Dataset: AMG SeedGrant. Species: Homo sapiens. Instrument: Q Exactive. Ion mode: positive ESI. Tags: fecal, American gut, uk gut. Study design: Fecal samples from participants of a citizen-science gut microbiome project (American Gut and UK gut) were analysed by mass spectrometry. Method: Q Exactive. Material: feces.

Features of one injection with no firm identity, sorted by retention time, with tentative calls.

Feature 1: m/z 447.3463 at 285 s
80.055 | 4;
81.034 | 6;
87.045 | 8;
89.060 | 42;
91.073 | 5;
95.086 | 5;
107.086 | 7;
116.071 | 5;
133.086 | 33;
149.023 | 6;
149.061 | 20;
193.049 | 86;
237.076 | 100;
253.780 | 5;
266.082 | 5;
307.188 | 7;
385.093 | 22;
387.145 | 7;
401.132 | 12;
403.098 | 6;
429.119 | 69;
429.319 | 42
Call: Fragments with one fitting formula: 116.071 C5H10NO2+, 107.086 C8H11+, 95.086 C7H11+, 89.060 C4H9O2+, 87.045 C4H7O2+, 81.034 C5H5O+. Commonly read as 89.060 (polyethylene glycol unit), though other structures fit.

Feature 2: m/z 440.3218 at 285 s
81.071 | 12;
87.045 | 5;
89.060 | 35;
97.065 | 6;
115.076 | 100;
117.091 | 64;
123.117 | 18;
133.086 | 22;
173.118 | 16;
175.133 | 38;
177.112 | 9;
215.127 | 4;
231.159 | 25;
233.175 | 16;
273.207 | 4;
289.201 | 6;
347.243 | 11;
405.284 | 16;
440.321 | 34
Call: Fragments with one fitting formula: 173.118 C9H17O3+, 123.117 C9H15+, 115.076 C6H11O2+, 97.065 C6H9O+, 89.060 C4H9O2+, 81.071 C6H9+. Commonly read as 89.060 (polyethylene glycol unit), though other structures fit.

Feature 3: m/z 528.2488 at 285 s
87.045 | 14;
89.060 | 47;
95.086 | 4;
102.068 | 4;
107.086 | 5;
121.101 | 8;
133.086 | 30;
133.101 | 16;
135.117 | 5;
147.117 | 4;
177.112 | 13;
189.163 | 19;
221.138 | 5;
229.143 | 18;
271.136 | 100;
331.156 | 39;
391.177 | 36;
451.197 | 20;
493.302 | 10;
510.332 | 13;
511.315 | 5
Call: Fragments with one fitting formula: 135.117 C10H15+, 121.101 C9H13+, 89.060 C4H9O2+, 87.045 C4H7O2+. Commonly read as 89.060 (polyethylene glycol unit), though other structures fit.

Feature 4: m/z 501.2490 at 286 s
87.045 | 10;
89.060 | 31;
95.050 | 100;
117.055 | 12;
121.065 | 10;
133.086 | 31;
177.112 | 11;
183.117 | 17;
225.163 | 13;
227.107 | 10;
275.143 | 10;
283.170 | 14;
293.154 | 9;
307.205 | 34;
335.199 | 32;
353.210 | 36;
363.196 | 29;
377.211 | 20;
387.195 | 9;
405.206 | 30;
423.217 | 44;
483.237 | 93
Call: Fragments with one fitting formula: 121.065 C8H9O+, 117.055 C5H9O3+, 95.050 C6H7O+, 89.060 C4H9O2+, 87.045 C4H7O2+. Commonly read as 89.060 (polyethylene glycol unit), though other structures fit.

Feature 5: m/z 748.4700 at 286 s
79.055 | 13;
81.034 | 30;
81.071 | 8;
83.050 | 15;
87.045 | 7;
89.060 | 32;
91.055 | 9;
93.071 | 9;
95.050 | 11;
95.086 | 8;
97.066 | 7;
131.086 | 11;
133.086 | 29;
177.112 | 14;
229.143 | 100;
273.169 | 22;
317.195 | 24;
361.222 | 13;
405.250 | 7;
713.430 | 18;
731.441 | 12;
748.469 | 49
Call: Fragments with one fitting formula: 131.086 C10H11+, 97.066 C6H9O+, 95.086 C7H11+, 95.050 C6H7O+, 93.071 C7H9+, 91.055 C7H7+, 89.060 C4H9O2+, 87.045 C4H7O2+, 83.050 C5H7O+, 81.071 C6H9+, 81.034 C5H5O+, 79.055 C6H7+. Commonly read as 89.060 (polyethylene glycol unit), though other structures fit.

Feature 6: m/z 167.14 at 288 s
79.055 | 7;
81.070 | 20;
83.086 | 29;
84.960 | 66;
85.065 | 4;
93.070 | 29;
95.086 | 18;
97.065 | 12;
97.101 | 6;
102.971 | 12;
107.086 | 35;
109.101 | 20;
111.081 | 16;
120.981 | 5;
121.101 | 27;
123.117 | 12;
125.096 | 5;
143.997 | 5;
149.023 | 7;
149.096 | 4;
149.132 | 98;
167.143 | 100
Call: Fragments with one fitting formula: 123.117 C9H15+, 121.101 C9H13+, 109.101 C8H13+, 97.101 C7H13+.

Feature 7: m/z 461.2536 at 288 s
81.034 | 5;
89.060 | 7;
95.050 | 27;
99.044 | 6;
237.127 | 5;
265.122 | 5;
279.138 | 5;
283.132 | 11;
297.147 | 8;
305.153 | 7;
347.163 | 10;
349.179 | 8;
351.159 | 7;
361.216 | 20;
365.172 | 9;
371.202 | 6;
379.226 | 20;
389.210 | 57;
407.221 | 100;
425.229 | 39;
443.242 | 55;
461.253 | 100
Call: Fragments with one fitting formula: 99.044 C5H7O2+, 95.050 C6H7O+, 89.060 C4H9O2+, 81.034 C5H5O+. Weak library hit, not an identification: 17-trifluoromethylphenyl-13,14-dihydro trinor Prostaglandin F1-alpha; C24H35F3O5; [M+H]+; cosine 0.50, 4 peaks.

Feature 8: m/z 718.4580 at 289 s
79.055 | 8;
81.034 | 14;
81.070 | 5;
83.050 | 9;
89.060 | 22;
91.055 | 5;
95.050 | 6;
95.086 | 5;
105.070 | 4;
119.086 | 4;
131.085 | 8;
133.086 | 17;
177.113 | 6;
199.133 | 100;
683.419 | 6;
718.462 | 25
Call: Fragments with one fitting formula: 131.085 C10H11+, 95.050 C6H7O+, 89.060 C4H9O2+, 83.050 C5H7O+, 81.034 C5H5O+, 79.055 C6H7+. Commonly read as 89.060 (polyethylene glycol unit), though other structures fit.

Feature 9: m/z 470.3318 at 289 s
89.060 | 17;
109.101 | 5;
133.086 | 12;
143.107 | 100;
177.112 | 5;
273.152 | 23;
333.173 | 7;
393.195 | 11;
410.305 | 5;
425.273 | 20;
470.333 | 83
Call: Fragments with one fitting formula: 109.101 C8H13+, 89.060 C4H9O2+. Commonly read as 89.060 (polyethylene glycol unit), though other structures fit.

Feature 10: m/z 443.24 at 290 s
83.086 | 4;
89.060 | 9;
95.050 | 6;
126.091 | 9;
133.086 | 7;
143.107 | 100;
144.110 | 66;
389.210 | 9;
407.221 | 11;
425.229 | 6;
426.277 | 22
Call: Fragments with one fitting formula: 95.050 C6H7O+, 89.060 C4H9O2+.

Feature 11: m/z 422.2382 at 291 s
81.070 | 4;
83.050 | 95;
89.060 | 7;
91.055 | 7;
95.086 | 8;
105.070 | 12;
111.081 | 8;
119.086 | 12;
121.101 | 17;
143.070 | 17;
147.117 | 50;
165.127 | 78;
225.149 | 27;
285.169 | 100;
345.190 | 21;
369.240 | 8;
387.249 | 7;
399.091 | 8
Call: Fragments with one fitting formula: 147.117 C11H15+, 121.101 C9H13+, 119.086 C9H11+, 111.081 C7H11O+, 105.070 C8H9+, 95.086 C7H11+, 91.055 C7H7+, 89.060 C4H9O2+, 83.050 C5H7O+.

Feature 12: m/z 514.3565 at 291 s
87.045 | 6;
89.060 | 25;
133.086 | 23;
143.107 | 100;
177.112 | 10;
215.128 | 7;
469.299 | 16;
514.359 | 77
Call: Fragments with one fitting formula: 89.060 C4H9O2+, 87.045 C4H7O2+. Commonly read as 89.060 (polyethylene glycol unit), though other structures fit.

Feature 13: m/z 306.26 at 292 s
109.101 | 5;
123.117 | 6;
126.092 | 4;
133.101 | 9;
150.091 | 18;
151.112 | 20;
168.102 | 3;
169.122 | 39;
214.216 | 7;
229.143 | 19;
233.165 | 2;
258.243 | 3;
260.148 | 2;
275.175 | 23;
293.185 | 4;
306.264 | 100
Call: No confident match or formula.

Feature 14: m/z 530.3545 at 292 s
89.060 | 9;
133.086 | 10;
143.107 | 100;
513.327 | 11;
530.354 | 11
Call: Fragments with one fitting formula: 89.060 C4H9O2+.

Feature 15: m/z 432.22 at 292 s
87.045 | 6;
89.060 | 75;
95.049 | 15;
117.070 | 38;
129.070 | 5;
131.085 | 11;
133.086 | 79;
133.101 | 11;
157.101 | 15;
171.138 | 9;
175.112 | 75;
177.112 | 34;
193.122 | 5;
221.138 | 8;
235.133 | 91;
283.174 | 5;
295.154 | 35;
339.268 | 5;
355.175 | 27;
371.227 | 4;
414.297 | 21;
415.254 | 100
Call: Fragments with one fitting formula: 157.101 C12H13+, 131.085 C10H11+, 129.070 C10H9+, 117.070 C9H9+, 95.049 C6H7O+, 89.060 C4H9O2+, 87.045 C4H7O2+. Commonly read as 89.060 (polyethylene glycol unit), though other structures fit.

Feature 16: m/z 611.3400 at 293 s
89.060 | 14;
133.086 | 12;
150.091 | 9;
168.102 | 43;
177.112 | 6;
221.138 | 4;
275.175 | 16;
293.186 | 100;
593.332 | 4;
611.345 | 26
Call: Fragments with one fitting formula: 89.060 C4H9O2+.

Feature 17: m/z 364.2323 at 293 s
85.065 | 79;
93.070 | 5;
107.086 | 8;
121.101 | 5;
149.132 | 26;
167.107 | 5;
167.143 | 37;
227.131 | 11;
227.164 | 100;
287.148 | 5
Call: Fragments with one fitting formula: 149.132 C11H17+, 107.086 C8H11+, 93.070 C7H9+, 85.065 C5H9O+.

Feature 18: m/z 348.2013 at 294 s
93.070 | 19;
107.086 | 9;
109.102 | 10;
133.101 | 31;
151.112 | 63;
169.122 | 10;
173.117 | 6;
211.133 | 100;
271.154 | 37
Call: Fragments with one fitting formula: 109.102 C8H13+, 107.086 C8H11+, 93.070 C7H9+.

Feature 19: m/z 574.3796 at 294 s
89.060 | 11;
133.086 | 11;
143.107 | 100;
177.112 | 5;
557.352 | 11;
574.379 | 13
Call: Fragments with one fitting formula: 89.060 C4H9O2+.

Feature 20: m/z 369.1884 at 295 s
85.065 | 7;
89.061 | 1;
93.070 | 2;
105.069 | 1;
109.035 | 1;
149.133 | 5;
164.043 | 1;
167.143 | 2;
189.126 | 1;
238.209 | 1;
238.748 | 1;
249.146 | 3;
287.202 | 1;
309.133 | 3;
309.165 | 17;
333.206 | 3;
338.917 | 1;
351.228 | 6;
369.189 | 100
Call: Fragments with one fitting formula: 149.133 C11H17+, 105.069 C8H9+, 93.070 C7H9+, 89.061 C4H9O2+, 85.065 C5H9O+.

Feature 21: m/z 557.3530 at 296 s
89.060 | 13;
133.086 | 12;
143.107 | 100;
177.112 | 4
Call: Fragments with one fitting formula: 89.060 C4H9O2+.

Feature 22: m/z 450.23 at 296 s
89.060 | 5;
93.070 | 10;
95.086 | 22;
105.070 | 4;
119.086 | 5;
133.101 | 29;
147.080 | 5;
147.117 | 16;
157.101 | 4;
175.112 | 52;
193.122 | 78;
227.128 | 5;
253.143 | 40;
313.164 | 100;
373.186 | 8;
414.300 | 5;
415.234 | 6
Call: Fragments with one fitting formula: 147.117 C11H15+, 119.086 C9H11+, 95.086 C7H11+, 93.070 C7H9+, 89.060 C4H9O2+.
